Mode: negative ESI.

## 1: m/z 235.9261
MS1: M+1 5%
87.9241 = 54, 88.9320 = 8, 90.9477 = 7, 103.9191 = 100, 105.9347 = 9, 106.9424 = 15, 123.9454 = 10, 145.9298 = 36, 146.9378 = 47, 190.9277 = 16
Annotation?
Reads as inorganic or metal-containing ion. Eluted at 906 s. Energy setting: 30.

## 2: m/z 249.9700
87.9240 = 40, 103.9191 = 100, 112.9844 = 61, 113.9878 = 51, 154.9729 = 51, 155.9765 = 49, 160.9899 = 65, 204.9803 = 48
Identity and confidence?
Reads as inorganic or metal-containing ion. The spectrum may be mixed. Eluted at 906 s. Energy setting: 30.

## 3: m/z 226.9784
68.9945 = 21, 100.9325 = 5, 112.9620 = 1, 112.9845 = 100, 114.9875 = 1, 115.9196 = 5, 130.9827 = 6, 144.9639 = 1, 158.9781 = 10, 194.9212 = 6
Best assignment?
Reads as inorganic or metal-containing ion. Eluted at 906 s. Energy setting: 30.

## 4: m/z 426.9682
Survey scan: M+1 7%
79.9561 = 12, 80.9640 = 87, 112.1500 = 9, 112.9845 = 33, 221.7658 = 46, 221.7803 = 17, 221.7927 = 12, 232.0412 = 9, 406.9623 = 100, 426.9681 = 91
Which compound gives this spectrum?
Reads as inorganic or metal-containing ion. Eluted at 906 s. Energy setting: 30.

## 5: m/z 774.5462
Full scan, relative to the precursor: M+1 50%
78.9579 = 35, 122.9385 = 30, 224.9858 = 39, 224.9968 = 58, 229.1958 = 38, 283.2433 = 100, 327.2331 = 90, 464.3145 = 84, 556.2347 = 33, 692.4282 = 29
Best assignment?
C45H77NO7P-; most likely C45H78NO7P as [M-H]-. No structure assigned. Eluted at 907 s. Energy setting: 30.

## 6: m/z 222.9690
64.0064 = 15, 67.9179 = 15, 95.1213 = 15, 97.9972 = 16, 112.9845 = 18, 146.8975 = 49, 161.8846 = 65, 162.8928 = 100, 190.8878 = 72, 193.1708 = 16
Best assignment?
Reads as inorganic or metal-containing ion. Eluted at 907 s. Energy setting: 30.

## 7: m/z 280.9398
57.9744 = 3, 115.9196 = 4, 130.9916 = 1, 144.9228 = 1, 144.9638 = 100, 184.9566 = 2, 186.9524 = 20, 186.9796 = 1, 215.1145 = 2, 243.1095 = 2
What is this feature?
Reads as inorganic or metal-containing ion. The spectrum may be mixed. Eluted at 907 s. Energy setting: 30.

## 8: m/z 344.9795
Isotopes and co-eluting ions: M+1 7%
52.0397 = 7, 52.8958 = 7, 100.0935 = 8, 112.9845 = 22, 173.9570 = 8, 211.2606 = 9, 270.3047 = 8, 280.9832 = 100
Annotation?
Reads as inorganic or metal-containing ion. Eluted at 907 s. Energy setting: 30.

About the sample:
Instrument: Thermo Q Exactive HF-X Orbitrap
Study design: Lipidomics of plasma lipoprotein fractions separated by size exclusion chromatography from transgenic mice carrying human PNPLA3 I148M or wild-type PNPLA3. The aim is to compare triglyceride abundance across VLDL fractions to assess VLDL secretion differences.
Run type: pooled QC
Method: reversed phase C30, polarity switching
This injection: sample source: Plasma VLDL Fraction; sec fraction: QC Pool; chromatography: Reversed phase; Thermo Accucore C30 (150 x 2.1 mm, 2.6 µm)
Dataset: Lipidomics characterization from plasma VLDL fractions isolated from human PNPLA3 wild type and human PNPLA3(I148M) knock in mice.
